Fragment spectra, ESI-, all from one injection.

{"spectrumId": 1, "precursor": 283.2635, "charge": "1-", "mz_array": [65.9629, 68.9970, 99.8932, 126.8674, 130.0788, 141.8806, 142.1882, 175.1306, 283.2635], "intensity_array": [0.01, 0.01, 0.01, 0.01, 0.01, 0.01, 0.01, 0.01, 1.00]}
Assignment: Ion formula probably C18H35O2-. RT 3.6 min. Energy setting: 35.

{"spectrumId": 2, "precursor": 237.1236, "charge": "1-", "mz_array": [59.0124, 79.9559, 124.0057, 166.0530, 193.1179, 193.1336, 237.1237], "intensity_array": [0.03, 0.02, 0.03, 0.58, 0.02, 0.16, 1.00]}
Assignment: Ion formula probably C12H17N2O3-. This scan alone may not settle the call. RT 3.6 min. Energy setting: 35.

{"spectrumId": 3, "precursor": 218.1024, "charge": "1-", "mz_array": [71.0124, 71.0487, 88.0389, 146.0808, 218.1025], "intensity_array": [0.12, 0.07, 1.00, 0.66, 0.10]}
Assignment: Ion formula C9H16NO5-; adduct and structure open. RT 3.7 min. Energy setting: 35.

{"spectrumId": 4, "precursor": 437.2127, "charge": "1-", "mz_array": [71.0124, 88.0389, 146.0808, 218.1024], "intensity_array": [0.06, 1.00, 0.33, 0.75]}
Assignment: Ion formula C18H33N2O10-; adduct and structure open. RT 3.8 min. Energy setting: 35.

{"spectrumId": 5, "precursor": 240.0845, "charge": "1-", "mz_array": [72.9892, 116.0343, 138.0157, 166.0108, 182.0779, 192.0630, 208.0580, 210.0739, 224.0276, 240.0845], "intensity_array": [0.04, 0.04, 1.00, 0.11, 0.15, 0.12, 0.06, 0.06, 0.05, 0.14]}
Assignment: Ion formula C9H15NNaO5-; adduct and structure open. This ion alone may not settle the call. Much of the strong signal is not assigned to this ion. RT 3.8 min. Energy setting: 35.

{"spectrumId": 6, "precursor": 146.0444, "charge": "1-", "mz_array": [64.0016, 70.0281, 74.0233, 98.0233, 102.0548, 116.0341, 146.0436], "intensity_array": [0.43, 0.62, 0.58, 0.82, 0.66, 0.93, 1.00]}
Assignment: Ion formula C5H8NO4-; adduct and structure open. This scan alone may not settle the call. The spectrum may be mixed. RT 3.8 min. Energy setting: 35.

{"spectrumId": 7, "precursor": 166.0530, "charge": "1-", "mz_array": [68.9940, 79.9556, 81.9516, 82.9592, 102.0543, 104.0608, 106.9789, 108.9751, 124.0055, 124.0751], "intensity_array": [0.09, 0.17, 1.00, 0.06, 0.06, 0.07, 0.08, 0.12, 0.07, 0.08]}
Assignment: Likely inorganic or metal-containing ion. RT 3.9 min. Energy setting: 35.

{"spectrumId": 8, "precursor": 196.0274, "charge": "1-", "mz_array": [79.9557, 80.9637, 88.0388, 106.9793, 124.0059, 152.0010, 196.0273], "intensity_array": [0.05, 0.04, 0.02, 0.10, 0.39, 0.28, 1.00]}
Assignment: C5H10NO5S-; most likely C5H11NO5S as [M-H]-. No structure assigned. RT 3.9 min. Energy setting: 35.

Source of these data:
Source: Mus musculus
Instrument: Thermo Q Exactive Orbitrap
Preparation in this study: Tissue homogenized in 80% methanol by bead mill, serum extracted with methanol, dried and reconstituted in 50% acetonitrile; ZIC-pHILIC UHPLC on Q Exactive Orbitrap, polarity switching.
Genotype: Akita diabetic dam
Time: embryonic day 15
Treatment: 13C-glucose infusion of dam for 3 hours
Health: diabetic pregnancy (hyperglycemic)
Material: fetal heart
Dataset: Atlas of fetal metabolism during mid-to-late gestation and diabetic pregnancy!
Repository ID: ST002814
